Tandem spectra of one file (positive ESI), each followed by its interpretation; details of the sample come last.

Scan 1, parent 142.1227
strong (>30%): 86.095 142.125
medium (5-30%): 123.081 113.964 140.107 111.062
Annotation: Ion formula C8H16NO+; adduct and structure open. Retention 185 s.

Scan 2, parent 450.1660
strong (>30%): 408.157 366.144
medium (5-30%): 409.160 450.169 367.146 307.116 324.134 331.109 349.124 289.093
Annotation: C24H24N3O6+; most likely C24H23N3O6 as [M+H]+. No structure assigned. Retention 173 s.

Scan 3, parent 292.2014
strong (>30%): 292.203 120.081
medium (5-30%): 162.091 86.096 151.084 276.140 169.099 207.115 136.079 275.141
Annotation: Low-mass fragments fit 120.081 C8H10N+, 86.096 C5H12N+. Commonly read as 120.081 (phenylalanine immonium), 86.096 (leucine or isoleucine immonium), though other structures fit. Retention 159 s.

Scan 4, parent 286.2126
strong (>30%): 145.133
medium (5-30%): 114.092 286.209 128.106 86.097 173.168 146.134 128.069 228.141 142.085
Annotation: Tentative composition C14H28N3O3+. Likely class: Carboxylic acids and derivatives. Retention 163 s.
Peak assignments: m/z 86.097 C5H12N+ | m/z 114.092 C6H12NO+ | m/z 145.133 C7H17N2O+

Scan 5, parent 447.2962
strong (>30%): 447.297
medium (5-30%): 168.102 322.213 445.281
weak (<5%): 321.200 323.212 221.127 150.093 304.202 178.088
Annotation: No annotation. Retention 203 s.

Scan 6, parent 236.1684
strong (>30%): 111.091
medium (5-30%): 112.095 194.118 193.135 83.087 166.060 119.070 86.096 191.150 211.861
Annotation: Not annotated. Retention 159 s.

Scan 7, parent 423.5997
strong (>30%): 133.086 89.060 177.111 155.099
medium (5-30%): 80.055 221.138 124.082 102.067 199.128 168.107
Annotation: Low-mass fragments fit 133.086 C6H13O3+, 89.060 C4H9O2+. Commonly read as 133.086 (polyethylene glycol unit), 89.060 (polyethylene glycol unit), though other structures fit. Retention 229 s.

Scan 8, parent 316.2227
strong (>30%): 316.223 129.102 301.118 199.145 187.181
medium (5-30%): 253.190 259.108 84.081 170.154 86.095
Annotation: Low-mass fragments fit 170.154 C10H20NO+, 84.081 C5H10N+. Commonly read as 84.081 (lysine or pipecolate immonium), though other structures fit. Retention 159 s.

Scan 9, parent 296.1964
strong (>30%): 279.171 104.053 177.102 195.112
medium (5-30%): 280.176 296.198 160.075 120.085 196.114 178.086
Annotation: Tentative composition C15H26N3O3+. This scan alone may not settle the call. Retention 169 s.
Peak assignments: m/z 160.075 C10H10NO+ | m/z 177.102 C10H13N2O+ | m/z 178.086 C10H12NO2+ | m/z 279.171 C15H23N2O3+ (loss of NH3) | m/z 296.198 C15H26N3O3+ precursor

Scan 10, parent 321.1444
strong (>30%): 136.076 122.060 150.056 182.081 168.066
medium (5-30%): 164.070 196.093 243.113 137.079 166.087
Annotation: Tentative composition C16H21N2O5+. The call may need more than this one scan. Retention 171 s.
Peak assignments: m/z 122.060 C7H8NO+ | m/z 136.076 C8H10NO+ | m/z 150.056 C8H8NO2+ | m/z 166.087 C9H12NO2+ | m/z 168.066 C8H10NO3+ | m/z 182.081 C9H12NO3+ | m/z 243.113 C14H15N2O2+ (loss of C2H6O3)

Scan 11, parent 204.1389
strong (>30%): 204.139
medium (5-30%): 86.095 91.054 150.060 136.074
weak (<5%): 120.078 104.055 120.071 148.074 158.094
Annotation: Tentative composition C13H18NO+. This scan alone may not settle the call. Retention 153 s.

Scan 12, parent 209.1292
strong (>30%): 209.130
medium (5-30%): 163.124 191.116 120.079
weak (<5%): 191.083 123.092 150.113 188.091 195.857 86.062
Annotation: Tentative composition C11H17N2O2+. The call may need more than this one scan. Retention 183 s.

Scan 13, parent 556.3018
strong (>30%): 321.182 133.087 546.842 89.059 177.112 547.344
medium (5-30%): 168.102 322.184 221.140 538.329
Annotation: Low-mass fragments fit 168.102 C9H14NO2+, 89.059 C4H9O2+. Commonly read as 89.059 (polyethylene glycol unit), though other structures fit. Retention 220 s.

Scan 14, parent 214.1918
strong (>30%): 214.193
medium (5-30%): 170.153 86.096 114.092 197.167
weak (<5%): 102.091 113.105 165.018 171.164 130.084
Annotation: Low-mass fragments fit 86.096 C5H12N+. Commonly read as 86.096 (leucine or isoleucine immonium), though other structures fit. Retention 149 s.

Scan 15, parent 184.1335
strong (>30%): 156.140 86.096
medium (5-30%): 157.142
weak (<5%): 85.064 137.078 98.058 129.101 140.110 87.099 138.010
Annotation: C10H18NO2+; most likely C10H17NO2 as [M+H]+. No structure assigned. Retention 208 s.

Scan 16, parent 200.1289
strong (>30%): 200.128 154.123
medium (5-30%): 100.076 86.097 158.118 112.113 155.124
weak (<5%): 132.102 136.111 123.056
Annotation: C10H18NO3+; most likely C10H17NO3 as [M+H]+. No structure assigned. Likely class: Carboxylic acids and derivatives. Retention 205 s.
Peak assignments: m/z 86.097 C5H12N+ | m/z 100.076 C5H10NO+ | m/z 132.102 C6H14NO2+ (loss of C4H4O) | m/z 136.111 C9H14N+ (loss of CH2O2 + H2O) | m/z 154.123 C9H16NO+ (loss of CH2O2) | m/z 158.118 C8H16NO2+ (loss of C2H2O) | m/z 200.128 C10H18NO3+ precursor

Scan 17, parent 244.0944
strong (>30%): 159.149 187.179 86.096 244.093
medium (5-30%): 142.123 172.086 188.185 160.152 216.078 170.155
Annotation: Ion formula C12H15NNaO3+; adduct and structure open. This ion alone may not settle the call. Retention 198 s.

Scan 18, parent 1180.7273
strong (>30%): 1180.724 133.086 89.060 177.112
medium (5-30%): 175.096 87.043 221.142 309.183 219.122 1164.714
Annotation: Low-mass fragments fit 133.086 C6H13O3+, 89.060 C4H9O2+. Commonly read as 133.086 (polyethylene glycol unit), 89.060 (polyethylene glycol unit), though other structures fit. Retention 226 s.

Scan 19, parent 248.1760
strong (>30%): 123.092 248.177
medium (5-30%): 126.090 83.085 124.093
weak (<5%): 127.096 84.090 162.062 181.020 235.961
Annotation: Low-mass fragments fit 123.092 C7H11N2+, 83.085 C6H11+. Tentative formulas, best first: C14H22N3O+ 0.39. Retention 223 s.

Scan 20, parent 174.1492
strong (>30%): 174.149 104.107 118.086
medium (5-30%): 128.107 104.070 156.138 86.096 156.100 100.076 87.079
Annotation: Tentatively N-(5-hydroxypentyl)butanamide, CCCC(=O)NCCCCCO (C9H19NO2, [M+H]+). Retention 154 s.
Structure candidates for C9H19NO2 [M+H]+, most likely first: 61% N-(5-hydroxypentyl)butanamide, CCCC(=O)NCCCCCO | 8% N-(5-hydroxypentyl)-2-methylpropanamide, CC(C)C(=O)NCCCCCO | 31% none of these
Peak assignments: m/z 86.096 C5H12N+ (loss of C4H8O2) | m/z 100.076 C5H10NO+ (loss of C4H10O) | m/z 104.070 C4H10NO2+ (loss of C5H10) | m/z 104.107 C5H14NO+ (loss of C4H6O) | m/z 118.086 C5H12NO2+ (loss of C4H8) | m/z 128.107 C7H14NO+ (loss of C2H6O) | m/z 156.138 C9H18NO+ (loss of H2O) | m/z 174.149 C9H20NO2+ precursor

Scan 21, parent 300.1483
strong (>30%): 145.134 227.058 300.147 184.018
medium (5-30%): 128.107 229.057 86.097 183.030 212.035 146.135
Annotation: Tentatively Metoclopramide, CCN(CC)CCNC(=O)c1cc(Cl)c(N)cc1OC (C14H22ClN3O2, [M+H]+). Likely class: Benzene and substituted derivatives. Retention 181 s.
Structure candidates for C14H22ClN3O2 [M+H]+, most likely first: 58% Metoclopramide, CCN(CC)CCNC(=O)c1cc(Cl)c(N)cc1OC | 42% none of these
Peak assignments: m/z 86.097 C5H12N+ | m/z 128.107 C7H14NO+ | m/z 145.134 C7H17N2O+ | m/z 227.058 C10H12ClN2O2+ (loss of C4H11N) | m/z 300.147 C14H23ClN3O2+ precursor

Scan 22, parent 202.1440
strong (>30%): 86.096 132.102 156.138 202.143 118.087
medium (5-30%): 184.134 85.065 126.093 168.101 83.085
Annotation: C10H20NO3+; most likely C10H19NO3 as [M+H]+. No structure assigned. Likely class: Carboxylic acids and derivatives. Retention 206 s.
Structure candidates for C10H19NO3 [M+H]+, most likely first: 6% 3-methyl-2-(2-methylpropanoylamino)pentanoic acid, CCC(C)C(NC(=O)C(C)C)C(=O)O | 4% C4:0 N-Acyl Leucine, CCCC(=O)NC(CC(C)C)C(=O)O | 90% none of these
Peak assignments: m/z 83.085 C6H11+ | m/z 85.065 C5H9O+ | m/z 86.096 C5H12N+ | m/z 118.087 C5H12NO2+ (loss of C5H8O) | m/z 132.102 C6H14NO2+ (loss of C4H6O) | m/z 156.138 C9H18NO+ (loss of CH2O2) | m/z 184.134 C10H18NO2+ (loss of H2O) | m/z 202.143 C10H20NO3+ precursor

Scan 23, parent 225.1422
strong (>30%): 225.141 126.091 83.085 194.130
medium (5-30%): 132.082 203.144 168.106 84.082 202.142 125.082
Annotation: Low-mass fragments fit 83.085 C6H11+. Retention 185 s.

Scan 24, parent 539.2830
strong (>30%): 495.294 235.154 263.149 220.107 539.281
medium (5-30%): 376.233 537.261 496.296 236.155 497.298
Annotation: Mass differences fit CO2 to 495.294. Retention 170 s.

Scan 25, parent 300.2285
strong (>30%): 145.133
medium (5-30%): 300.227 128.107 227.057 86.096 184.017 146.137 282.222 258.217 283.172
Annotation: Low-mass fragments fit 145.133 C7H17N2O+, 128.107 C7H14NO+. Tentative formulas, best first: C15H30N3O3+ 0.24. Retention 183 s.

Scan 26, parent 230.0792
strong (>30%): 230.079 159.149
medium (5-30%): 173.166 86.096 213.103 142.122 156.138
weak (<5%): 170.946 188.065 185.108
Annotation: Ion formula C11H13NNaO3+; adduct and structure open. This ion alone may not settle the call. Retention 176 s.

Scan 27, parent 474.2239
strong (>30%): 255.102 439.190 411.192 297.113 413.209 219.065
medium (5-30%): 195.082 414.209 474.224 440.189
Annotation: Ion formula C24H32N3O7+; adduct and structure open. This scan alone may not settle the call. Retention 192 s.

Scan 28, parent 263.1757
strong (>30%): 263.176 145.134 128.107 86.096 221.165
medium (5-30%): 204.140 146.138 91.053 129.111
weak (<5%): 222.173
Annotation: Likely N1-acetyl-N7-phenylacetyl cadaverine, CC(=O)NCCCCCNC(=O)Cc1ccccc1 (C15H22N2O2, [M+H]+). Likely class: Benzene and substituted derivatives. Retention 195 s.
Structure candidates for C15H22N2O2 [M+H]+, most likely first: 73% N1-acetyl-N7-phenylacetyl cadaverine, CC(=O)NCCCCCNC(=O)Cc1ccccc1 | 27% none of these
Peak assignments: m/z 86.096 C5H12N+ | m/z 128.107 C7H14NO+ | m/z 145.134 C7H17N2O+ | m/z 221.165 C13H21N2O+ (loss of C2H2O) | m/z 263.176 C15H23N2O2+ precursor

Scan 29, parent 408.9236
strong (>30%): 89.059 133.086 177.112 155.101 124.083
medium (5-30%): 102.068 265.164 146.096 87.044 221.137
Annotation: Low-mass fragments fit 133.086 C6H13O3+, 87.044 C4H7O2+. Commonly read as 133.086 (polyethylene glycol unit), though other structures fit. Retention 227 s.

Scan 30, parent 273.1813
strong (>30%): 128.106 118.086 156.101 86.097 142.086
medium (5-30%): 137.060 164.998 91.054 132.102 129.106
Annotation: Low-mass fragments fit 142.086 C7H12NO2+, 137.060 C8H9O2+, 132.102 C6H14NO2+, 118.086 C5H12NO2+, 91.054 C7H7+, 86.097 C5H12N+. Commonly read as 91.054 (benzyl or tropylium), 86.097 (leucine or isoleucine immonium), though other structures fit. Retention 192 s.

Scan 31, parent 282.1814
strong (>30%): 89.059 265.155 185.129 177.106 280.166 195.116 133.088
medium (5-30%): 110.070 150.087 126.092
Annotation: Tentative composition C14H24N3O3+. Retention 148 s.
Peak assignments: m/z 126.092 C7H12NO+ | m/z 150.087 C4H12N3O3+ | m/z 185.129 C9H17N2O2+ (loss of C5H7NO) | m/z 265.155 C14H21N2O3+ (loss of NH3)

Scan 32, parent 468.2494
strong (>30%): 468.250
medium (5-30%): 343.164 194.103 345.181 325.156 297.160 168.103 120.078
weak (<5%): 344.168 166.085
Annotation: Unassigned. Retention 227 s.

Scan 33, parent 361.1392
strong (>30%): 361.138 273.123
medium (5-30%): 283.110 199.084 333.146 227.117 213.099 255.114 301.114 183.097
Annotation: C18H21N2O6+; most likely C18H20N2O6 as [M+H]+. No structure assigned. This scan alone may not settle the call. Retention 204 s.
Peak assignments: m/z 199.084 C9H13NO4+• | m/z 213.099 C10H15NO4+• | m/z 227.117 C14H15N2O+ | m/z 273.123 C15H17N2O3+ (loss of C3H4O3) | m/z 361.138 C18H21N2O6+ precursor

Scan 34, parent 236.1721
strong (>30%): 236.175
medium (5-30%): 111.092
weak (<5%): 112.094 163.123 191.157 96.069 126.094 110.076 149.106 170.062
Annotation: Low-mass fragments fit 111.092 C6H11N2+. Retention 160 s.

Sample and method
Organism: Homo sapiens
MS platform: maXis impact HD
Extract: 90% ethanol-water
Material: stool (fecal swab)
Method: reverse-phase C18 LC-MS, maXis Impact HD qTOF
Project: American Gut Phase 1 - Metabolomics
Tags: human, stool, fecal, metabolome
MassIVE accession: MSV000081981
